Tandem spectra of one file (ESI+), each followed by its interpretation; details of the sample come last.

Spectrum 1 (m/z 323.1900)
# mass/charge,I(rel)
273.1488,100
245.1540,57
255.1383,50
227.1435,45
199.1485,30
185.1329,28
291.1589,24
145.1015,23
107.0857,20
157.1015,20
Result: Low-mass fragments fit 157.1015 C12H13+, 107.0857 C8H11+. It comes off at 8.9 min.

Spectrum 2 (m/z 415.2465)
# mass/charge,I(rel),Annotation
199.0735,100,C6H16O5P+
243.0998,93,C8H20O6P+ (loss of C10H20O2)
143.0107,91,C2H8O5P+
397.2386,56,
297.1465,51,C12H26O6P+ (loss of C6H14O2)
98.9844,47,H4O4P+
83.0858,41,C6H11+
101.0962,40,C6H13O+
145.1014,32,
113.0599,32,C6H9O2+
Result: [M+H]+ of C18H39O8P; probably bis(2-butoxyethyl) 2-(3-hydroxybutoxy)ethyl phosphate, CCCCOCCOP(=O)(OCCOCCCC)OCCOCCC(C)O or a near isomer. (p = 0.77). It comes off at 9.1 min.

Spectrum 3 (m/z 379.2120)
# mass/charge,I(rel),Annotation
283.1694,100,C19H23O2+ (loss of C2H8O4)
293.1536,80,C20H21O2+ (loss of CH10O4)
265.1589,55,C19H21O+ (loss of C2H10O5)
301.1795,55,C19H25O3+ (loss of C2H6O3)
311.1640,42,C20H23O3+ (loss of CH8O3)
379.2111,30,precursor
343.1522,27,
237.1643,22,C18H21+ (loss of C3H10O6)
329.1749,18,C20H25O4+ (loss of CH6O2)
95.0856,18,C7H11+
Result: Likely formula C21H30O6 ([M+H]+, ion C21H31O6+). (p = 0.87). It comes off at 8.5 min.

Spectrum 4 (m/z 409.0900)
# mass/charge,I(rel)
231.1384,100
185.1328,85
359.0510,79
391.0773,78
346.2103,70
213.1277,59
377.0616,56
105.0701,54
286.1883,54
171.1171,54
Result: Low-mass fragments fit 171.1171 C13H15+, 105.0701 C8H9+. Candidate ion formulas, none certain: C20H20Cl2FN2O2+ (80% of fragment height). It comes off at 9.3 min.

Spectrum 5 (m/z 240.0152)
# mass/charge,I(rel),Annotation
179.9939,100,C8H6NS2+ (*CSc1nc2ccccc2s1)
207.9889,97,C9H6NOS2+ (loss of CH4O)
240.0151,71,precursor
198.0045,4,C8H8NOS2+ (loss of C2H2O)
136.0217,4,C7H6NS+ (*c1nc2ccccc2s1)
184.0605,3,
Result: Likely methyl 2-(1,3-benzothiazol-2-ylsulfanyl)acetate, COC(=O)CSc1nc2ccccc2s1 (C10H9NO2S2, [M+H]+). (p = 0.80). It comes off at 9.1 min.
Possible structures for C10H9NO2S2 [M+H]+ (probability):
- methyl 2-(1,3-benzothiazol-2-ylsulfanyl)acetate, COC(=O)CSc1nc2ccccc2s1 (0.80)
- something else (0.20)

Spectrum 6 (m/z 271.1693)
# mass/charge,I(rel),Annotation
197.1327,100,C15H17+ (loss of C3H6O2)
179.1068,47,C11H15O2+ (loss of C7H8)
271.1708,46,precursor
211.1488,38,C16H19+ (loss of C2H4O2)
161.0963,35,C11H13O+ (loss of C7H10O)
169.1012,32,C13H13+ (loss of C5H10O2)
225.1284,32,C16H17O+ (loss of C2H6O)
119.0856,30,C9H11+ (loss of C9H12O2)
157.1014,29,C12H13+ (loss of C6H10O2)
133.1013,28,C10H13+ (loss of C8H10O2)
Result: Composition C18H23O2+; not identified further. This scan alone may not settle the call. (p = 0.98). It comes off at 8.7 min.

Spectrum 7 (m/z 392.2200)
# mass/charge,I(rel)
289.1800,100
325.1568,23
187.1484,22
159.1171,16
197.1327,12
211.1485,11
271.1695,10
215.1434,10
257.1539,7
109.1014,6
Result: Low-mass fragments fit 159.1171 C12H15+, 109.1014 C8H13+. Candidate ion formulas, none certain: C18H35NO6P+ (100% of fragment height). It comes off at 9.3 min.

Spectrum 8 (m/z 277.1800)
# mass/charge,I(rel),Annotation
277.1809,100,precursor
245.1550,42,
199.1485,35,C15H19+ (loss of C2H6O3)
149.0964,35,C10H13O+ (loss of C7H12O2)
203.1434,34,C14H19O+ (loss of C3H6O2)
217.1591,31,C15H21O+ (loss of C2H4O2)
129.0184,28,
143.0342,24,
203.1070,24,C13H15O2+ (loss of C4H10O)
157.1015,23,C12H13+ (loss of C5H12O3)
Result: Composition C17H25O3+; not identified further. (p = 1.00). It comes off at 8.9 min.

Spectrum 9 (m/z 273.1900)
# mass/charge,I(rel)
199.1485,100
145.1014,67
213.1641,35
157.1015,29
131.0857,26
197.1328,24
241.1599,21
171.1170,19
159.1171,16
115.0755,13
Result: Low-mass fragments fit 115.0755 C6H11O2+. It comes off at 9.0 min.

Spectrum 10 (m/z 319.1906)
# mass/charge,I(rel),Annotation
287.1642,100,C18H23O3+ (loss of CH4O)
273.2214,36,
213.1277,33,C15H17O+ (loss of C4H10O3)
301.2161,30,
255.1383,27,C17H19O2+ (loss of C2H8O2)
145.1014,25,
319.1902,25,precursor
227.1434,24,C16H19O+ (loss of C3H8O3)
159.0807,21,C11H11O+ (loss of C8H16O3)
173.0964,21,C12H13O+ (loss of C7H14O3)
Result: Best ion formula, uncertain: C19H27O4+. (p = 0.84). It comes off at 9.3 min.

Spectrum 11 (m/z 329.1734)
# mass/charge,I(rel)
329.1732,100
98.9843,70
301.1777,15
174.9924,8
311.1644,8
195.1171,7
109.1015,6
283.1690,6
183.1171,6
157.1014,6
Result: Mass differences fit CO to 301.1777. Low-mass fragments fit 157.1014 C12H13+, 109.1015 C8H13+. Candidate ion formulas, none certain: C13H30O7P+ (72% of fragment height). It comes off at 9.4 min.

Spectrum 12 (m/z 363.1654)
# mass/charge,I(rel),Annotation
129.0183,100,C5H5O4+
185.0810,63,C9H13O4+ (loss of C7H14O5)
143.0340,49,C6H7O4+
101.0598,17,C5H9O2+
101.0234,8,C4H5O3+
243.1381,6,
217.1072,5,C10H17O5+ (loss of C6H10O4)
119.0340,5,C4H7O4+
109.1013,4,C8H13+
299.2000,4,
Result: [M+H]+ of C16H26O9; a weak lead is CCCCOC(=O)OC(=O)CC(O)(CC(=O)OC)C(=O)OCCCC or something close to it. Class: Carboxylic acids and derivatives. (p = 0.52). It comes off at 8.6 min.

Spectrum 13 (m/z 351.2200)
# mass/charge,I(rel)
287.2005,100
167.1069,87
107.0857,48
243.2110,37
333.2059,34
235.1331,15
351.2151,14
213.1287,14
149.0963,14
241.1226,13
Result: Low-mass fragments fit 149.0963 C10H13O+, 107.0857 C8H11+. Candidate ion formulas, none certain: C19H32N2O2P+ (82% of fragment height). It comes off at 8.8 min.

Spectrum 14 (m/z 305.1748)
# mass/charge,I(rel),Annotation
129.0183,100,C5H5O4+ (loss of C13H20)
185.0813,40,C9H13O4+ (loss of C9H12)
227.1434,31,C16H19O+ (loss of C2H6O3)
273.1486,27,C17H21O3+ (loss of CH4O)
255.1381,24,C17H19O2+ (loss of CH6O2)
305.1741,16,precursor
209.1328,16,C16H17+ (loss of C2H8O4)
185.1327,15,C14H17+ (loss of C4H8O4)
287.1642,14,C18H23O3+ (loss of H2O)
199.1483,14,C15H19+ (loss of C3H6O4)
Result: Composition C18H25O4+; not identified further. This scan alone may not settle the call. (p = 0.94). It comes off at 8.8 min.

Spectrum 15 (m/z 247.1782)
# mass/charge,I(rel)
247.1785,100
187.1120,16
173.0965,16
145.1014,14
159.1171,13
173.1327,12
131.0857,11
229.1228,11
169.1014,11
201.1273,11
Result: Best ion formula, uncertain: C13H24N2NaO+. This ion alone may not settle the call. It comes off at 8.5 min.

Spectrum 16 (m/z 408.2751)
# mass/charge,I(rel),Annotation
285.1847,100,
345.2064,68,C21H29O4+ (loss of C2H9NO)
95.0855,67,C7H11+
189.0911,41,C12H13O2+
303.1951,37,C19H27O3+ (loss of C4H11NO2)
109.1012,36,C8H13+
203.1066,30,C13H15O2+
191.1068,27,C12H15O2+
145.1012,25,
243.1380,24,
Result: Likely formula C23H34O5 ([M+NH4]+, ion C23H38NO5+). (p = 0.86). It comes off at 9.3 min.

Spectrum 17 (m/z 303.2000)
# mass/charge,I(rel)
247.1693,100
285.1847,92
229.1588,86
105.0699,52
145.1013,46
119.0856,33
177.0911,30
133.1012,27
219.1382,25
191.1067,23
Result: Reads as calcium adduct ion (CaC18H31O+). (p = 0.53). It comes off at 8.4 min.

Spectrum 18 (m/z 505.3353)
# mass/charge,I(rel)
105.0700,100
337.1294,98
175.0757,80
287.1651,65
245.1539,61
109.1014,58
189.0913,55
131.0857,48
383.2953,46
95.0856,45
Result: Low-mass fragments fit 109.1014 C8H13+, 105.0700 C8H9+, 95.0856 C7H11+. It comes off at 9.2 min.

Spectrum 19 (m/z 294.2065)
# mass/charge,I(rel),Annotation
277.1440,100,
231.1384,99,C15H19O2+ (loss of C2H9NO)
259.1335,94,
259.1696,73,C17H23O2+ (loss of H2O + NH3)
241.1592,70,C17H21O+ (loss of 2 H2O + NH3)
159.1171,65,C12H15+ (loss of C5H13NO3)
234.1490,54,C14H20NO2+ (loss of C3H8O)
145.1014,49,
99.0442,36,C5H7O2+ (loss of C12H21NO)
241.1227,32,
Result: Best ion formula, uncertain: C17H28NO3+. (p = 0.82). It comes off at 9.1 min.

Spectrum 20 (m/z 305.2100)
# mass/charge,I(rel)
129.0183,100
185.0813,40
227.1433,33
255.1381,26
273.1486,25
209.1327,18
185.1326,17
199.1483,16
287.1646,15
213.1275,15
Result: No annotation. It comes off at 8.9 min.

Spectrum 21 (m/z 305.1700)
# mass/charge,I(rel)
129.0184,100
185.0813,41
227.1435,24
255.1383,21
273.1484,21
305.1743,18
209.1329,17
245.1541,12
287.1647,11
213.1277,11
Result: Low-mass fragments fit 129.0184 C5H5O4+. It comes off at 8.9 min.

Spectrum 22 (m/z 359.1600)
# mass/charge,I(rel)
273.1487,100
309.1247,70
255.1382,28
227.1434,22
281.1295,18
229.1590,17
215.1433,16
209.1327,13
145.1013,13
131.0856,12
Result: Candidate ion formulas, none certain: C19H23N2O5+ (100% of fragment height). It comes off at 8.5 min.

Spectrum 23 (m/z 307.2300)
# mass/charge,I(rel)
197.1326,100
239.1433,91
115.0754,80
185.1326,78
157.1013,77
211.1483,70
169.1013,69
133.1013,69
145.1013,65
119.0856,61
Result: Unassigned. It comes off at 9.1 min.

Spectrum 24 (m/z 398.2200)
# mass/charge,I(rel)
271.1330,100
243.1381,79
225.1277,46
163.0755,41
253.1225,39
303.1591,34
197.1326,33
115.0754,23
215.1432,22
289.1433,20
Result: Reads as calcium adduct ion (CaC16H38O8+). (p = 0.59). It comes off at 8.6 min.

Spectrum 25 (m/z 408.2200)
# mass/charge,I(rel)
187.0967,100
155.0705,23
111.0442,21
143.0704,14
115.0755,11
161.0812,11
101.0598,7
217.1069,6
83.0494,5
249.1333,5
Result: Low-mass fragments fit 161.0812 C7H13O4+, 155.0705 C8H11O3+, 143.0704 C7H11O3+, 115.0755 C6H11O2+, 111.0442 C6H7O2+, 101.0598 C5H9O2+, 83.0494 C5H7O+. Candidate ion formulas, none certain: C22H34NO4S+ (85% of fragment height). It comes off at 8.5 min.

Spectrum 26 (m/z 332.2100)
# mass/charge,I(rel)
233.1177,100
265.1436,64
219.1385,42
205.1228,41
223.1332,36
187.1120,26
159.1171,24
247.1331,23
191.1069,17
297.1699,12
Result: Low-mass fragments fit 159.1171 C12H15+. It comes off at 8.5 min.

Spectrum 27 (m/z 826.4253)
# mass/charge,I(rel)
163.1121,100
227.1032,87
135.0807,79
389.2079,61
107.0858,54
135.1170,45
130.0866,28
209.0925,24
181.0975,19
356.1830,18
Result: Low-mass fragments fit 163.1121 C11H15O+, 135.1170 C10H15+, 135.0807 C9H11O+, 130.0866 C6H12NO2+, 107.0858 C8H11+. It comes off at 8.8 min.

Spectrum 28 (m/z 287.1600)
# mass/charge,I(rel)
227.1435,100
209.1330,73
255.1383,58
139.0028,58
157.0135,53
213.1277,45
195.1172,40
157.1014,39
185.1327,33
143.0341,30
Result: Low-mass fragments fit 157.0135 C6H5O5+, 143.0341 C6H7O4+. It comes off at 9.1 min.

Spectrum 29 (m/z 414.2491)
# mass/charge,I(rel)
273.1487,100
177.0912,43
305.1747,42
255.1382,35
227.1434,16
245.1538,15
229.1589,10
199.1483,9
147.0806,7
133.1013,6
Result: Likely formula C21H32O7 ([M+NH4]+, ion C21H36NO7+). Much of the strong signal is not assigned to this ion. It comes off at 8.3 min.

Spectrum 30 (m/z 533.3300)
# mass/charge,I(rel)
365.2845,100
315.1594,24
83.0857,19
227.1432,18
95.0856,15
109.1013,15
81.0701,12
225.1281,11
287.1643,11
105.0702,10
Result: Low-mass fragments fit 109.1013 C8H13+, 105.0702 C8H9+, 95.0856 C7H11+, 83.0857 C6H11+, 81.0701 C6H9+. Candidate ion formulas, none certain: C31H49O5S+ (100% of fragment height). It comes off at 8.7 min.

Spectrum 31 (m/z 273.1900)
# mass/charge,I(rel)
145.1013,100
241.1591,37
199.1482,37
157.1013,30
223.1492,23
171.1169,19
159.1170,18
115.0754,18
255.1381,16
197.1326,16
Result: Low-mass fragments fit 115.0754 C6H11O2+. It comes off at 8.4 min.

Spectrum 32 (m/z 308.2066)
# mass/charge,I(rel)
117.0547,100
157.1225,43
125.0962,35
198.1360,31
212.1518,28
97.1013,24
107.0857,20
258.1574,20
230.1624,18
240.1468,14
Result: Low-mass fragments fit 157.1225 C9H17O2+, 117.0547 C5H9O3+, 107.0857 C8H11+, 97.1013 C7H13+. Candidate ion formulas, none certain: C14H30NO6+ (44% of fragment height). It comes off at 9.2 min.

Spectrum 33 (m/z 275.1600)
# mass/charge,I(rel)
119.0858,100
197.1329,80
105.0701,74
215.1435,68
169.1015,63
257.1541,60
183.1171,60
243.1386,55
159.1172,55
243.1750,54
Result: Low-mass fragments fit 105.0701 C8H9+. It comes off at 9.0 min.

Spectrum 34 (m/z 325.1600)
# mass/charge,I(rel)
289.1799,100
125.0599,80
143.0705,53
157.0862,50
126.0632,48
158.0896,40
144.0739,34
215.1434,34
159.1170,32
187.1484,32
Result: Reads as calcium adduct ion (CaC12H31NO4S+). (p = 0.51). It comes off at 9.3 min.

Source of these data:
Source given for the study: environmental samples
Instrument: Q Exactive
Setting: coral reef, Moorea
Material: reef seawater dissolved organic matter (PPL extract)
Extract: solid-phase extraction (PPL)
Study: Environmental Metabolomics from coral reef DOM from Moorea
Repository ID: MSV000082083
